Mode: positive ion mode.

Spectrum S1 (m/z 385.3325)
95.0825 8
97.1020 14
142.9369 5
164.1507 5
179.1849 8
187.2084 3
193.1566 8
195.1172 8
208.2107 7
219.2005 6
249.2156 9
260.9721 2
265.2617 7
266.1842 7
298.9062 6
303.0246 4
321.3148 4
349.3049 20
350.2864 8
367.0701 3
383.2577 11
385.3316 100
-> Neutral losses: CH2O2 + H2O to 321.3148. Small ions: 97.1020 C7H13+. It comes off at 7.6 min.

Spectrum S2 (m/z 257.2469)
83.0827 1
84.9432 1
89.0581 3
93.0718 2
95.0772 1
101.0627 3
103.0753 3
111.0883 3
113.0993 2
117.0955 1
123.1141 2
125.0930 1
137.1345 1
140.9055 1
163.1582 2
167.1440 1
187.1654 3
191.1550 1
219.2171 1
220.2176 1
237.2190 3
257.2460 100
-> Best ion formula, uncertain: C16H33O2+. It comes off at 7.7 min.

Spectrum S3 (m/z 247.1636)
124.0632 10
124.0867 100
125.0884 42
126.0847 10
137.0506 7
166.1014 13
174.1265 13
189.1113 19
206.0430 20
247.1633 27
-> Composition C12H19N6+; not identified further. A better scan would help confirm this. (p = 0.93). It comes off at 7.7 min.
Peak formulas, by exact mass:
m/z 124.0867 C6H10N3+
m/z 189.1113 C10H13N4+ (loss of C2H6N2)
m/z 247.1633 C12H19N6+ (precursor)

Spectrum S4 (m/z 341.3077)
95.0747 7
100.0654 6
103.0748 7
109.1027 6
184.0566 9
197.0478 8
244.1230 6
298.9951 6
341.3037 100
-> Best ion formula, uncertain: C21H41O3+. A better scan would help confirm this. It comes off at 7.7 min.

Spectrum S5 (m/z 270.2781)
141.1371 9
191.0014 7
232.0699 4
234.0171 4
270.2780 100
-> Best ion formula, uncertain: C17H36NO+. A better scan would help confirm this. It comes off at 7.8 min.

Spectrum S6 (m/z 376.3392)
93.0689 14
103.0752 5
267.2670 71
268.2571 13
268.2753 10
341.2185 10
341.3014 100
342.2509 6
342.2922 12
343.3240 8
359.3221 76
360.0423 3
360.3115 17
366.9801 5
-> A weak lead: MG 18:0, C21H42O4, [M+NH4]+. (p = 0.52). It comes off at 7.8 min.
Peak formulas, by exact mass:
m/z 93.0689 C7H9+
m/z 103.0752 C5H11O2+
m/z 267.2670 C18H35O+
m/z 341.3014 C21H41O3+ (loss of H2O + NH3)
m/z 360.3115 C20H42NO4+ (loss of CH4)

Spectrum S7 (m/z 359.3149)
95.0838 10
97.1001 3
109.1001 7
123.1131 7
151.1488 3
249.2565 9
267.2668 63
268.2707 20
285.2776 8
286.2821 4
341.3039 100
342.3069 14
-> Probably MG 18:0, C21H42O4, as [M+H]+. (p = 0.75). It comes off at 7.9 min.
Peak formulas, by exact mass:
m/z 95.0838 C7H11+
m/z 109.1001 C8H13+
m/z 249.2565 C18H33+
m/z 267.2668 C18H35O+ (loss of C3H8O3)
m/z 285.2776 C18H37O2+ (loss of C3H6O2)
m/z 341.3039 C21H41O3+ (loss of H2O)

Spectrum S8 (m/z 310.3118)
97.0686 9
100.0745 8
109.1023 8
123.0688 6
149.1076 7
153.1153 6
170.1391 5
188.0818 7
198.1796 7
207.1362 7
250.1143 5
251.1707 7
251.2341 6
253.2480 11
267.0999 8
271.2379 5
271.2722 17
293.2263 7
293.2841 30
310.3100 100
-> Best ion formula, uncertain: C20H40NO+. A better scan would help confirm this. It comes off at 7.9 min.

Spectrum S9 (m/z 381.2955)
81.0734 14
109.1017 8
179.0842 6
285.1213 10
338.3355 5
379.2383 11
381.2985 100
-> Composition C21H42NaO4+; not identified further. This ion alone may not settle the call. It comes off at 7.9 min.

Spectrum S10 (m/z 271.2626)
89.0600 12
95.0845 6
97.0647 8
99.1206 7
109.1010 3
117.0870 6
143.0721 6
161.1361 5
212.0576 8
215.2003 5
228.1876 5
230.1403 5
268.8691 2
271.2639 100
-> C17H35O2+; most likely C17H34O2 as [M+H]+. No structure assigned. It comes off at 7.9 min.

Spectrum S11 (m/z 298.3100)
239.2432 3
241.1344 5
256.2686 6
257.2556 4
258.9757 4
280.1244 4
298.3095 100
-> Best ion formula, uncertain: C19H40NO+. A better scan would help confirm this. It comes off at 8.0 min.

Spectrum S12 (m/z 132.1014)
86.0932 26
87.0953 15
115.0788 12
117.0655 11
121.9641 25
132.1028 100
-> Composition C6H14NO2+; not identified further. It comes off at 8.0 min.

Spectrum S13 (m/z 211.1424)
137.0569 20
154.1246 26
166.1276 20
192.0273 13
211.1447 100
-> Best ion formula, uncertain: C11H19N2O2+. A better scan would help confirm this. It comes off at 8.0 min.

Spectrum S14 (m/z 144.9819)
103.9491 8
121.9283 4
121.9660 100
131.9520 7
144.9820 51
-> Composition C5H2N2NaS+; not identified further. A better scan would help confirm this. Some main peaks are unassigned, so the spectrum may be mixed. It comes off at 8.1 min.

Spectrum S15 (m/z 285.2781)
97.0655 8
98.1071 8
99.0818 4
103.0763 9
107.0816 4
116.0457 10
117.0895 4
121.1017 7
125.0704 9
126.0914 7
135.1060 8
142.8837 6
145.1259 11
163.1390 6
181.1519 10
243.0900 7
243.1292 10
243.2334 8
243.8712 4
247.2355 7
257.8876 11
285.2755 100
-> Best ion formula, uncertain: C18H37O2+. A better scan would help confirm this. It comes off at 8.2 min.

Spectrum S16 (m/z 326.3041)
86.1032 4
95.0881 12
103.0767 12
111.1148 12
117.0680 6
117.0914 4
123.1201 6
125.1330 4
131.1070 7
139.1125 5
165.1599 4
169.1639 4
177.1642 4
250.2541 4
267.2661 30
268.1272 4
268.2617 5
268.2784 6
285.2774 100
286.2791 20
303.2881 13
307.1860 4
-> Composition C20H40NO2+; not identified further. A better scan would help confirm this. (p = 0.92). It comes off at 8.2 min.
Peak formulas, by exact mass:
m/z 103.0767 C5H11O2+
m/z 111.1148 C8H15+
m/z 117.0680 C9H9+
m/z 117.0914 C6H13O2+
m/z 125.1330 C9H17+
m/z 131.1070 C7H15O2+
m/z 139.1125 C9H15O+
m/z 177.1642 C13H21+
m/z 250.2541 C17H32N+ (loss of C3H8O2)
m/z 267.2661 C18H35O+ (loss of C2H5NO)
m/z 268.2617 C17H34NO+ (loss of C3H6O)
m/z 285.2774 C18H37O2+ (loss of C2H3N)

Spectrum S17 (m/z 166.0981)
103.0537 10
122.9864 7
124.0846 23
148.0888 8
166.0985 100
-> Composition C8H12N3O+; not identified further. A better scan would help confirm this. It comes off at 8.3 min.

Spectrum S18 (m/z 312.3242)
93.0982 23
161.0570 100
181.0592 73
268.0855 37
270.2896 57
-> Best ion formula, uncertain: C20H42NO+. A better scan would help confirm this. It comes off at 8.3 min.

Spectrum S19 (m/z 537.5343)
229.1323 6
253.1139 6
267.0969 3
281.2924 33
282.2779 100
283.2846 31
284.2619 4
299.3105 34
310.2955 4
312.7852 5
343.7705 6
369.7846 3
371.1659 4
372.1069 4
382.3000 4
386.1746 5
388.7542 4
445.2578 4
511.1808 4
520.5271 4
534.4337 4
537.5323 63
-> Tentatively N-[2-(hexadecanoylamino)ethyl]hexadecanamide, CCCCCCCCCCCCCCCC(=O)NCCNC(=O)CCCCCCCCCCCCCCC or a related isomer (C34H68N2O2, [M+H]+). Likely class: Fatty Acyls. A better scan would help confirm this. (p = 0.63). It comes off at 8.4 min.
Peak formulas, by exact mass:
m/z 281.2924 C18H37N2+
m/z 282.2779 C18H36NO+
m/z 537.5323 C34H69N2O2+ (precursor)
Possible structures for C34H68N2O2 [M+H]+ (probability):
N-[2-(hexadecanoylamino)ethyl]hexadecanamide, CCCCCCCCCCCCCCCC(=O)NCCNC(=O)CCCCCCCCCCCCCCC: 0.63
not listed: 0.37

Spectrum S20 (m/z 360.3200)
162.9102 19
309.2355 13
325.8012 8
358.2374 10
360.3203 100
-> Best ion formula, uncertain: C22H43NNaO+. This ion alone may not settle the call. It comes off at 8.4 min.

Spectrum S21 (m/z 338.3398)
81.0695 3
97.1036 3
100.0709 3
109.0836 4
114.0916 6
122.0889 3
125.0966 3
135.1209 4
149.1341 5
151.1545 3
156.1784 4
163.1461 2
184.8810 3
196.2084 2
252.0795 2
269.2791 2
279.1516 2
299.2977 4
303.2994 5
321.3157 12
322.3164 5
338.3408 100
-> Best ion formula, uncertain: C22H44NO+. It comes off at 8.5 min.

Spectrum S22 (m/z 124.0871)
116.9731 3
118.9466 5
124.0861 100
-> Best ion formula, uncertain: C6H10N3+. A better scan would help confirm this. It comes off at 8.5 min.

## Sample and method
Sample origin: Staphylococcus epidermidis
Instrument: maXis
Study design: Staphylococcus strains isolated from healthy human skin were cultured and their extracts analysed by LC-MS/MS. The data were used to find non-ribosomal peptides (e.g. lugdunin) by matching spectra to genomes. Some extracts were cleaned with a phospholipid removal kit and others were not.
Sample metadata: material: bacterial culture supernatant extract; medium: Tryptic Soy Broth; setting: healthy human skin isolate; extract: methanol
Data set: Staphylococcus healthy skin isolates
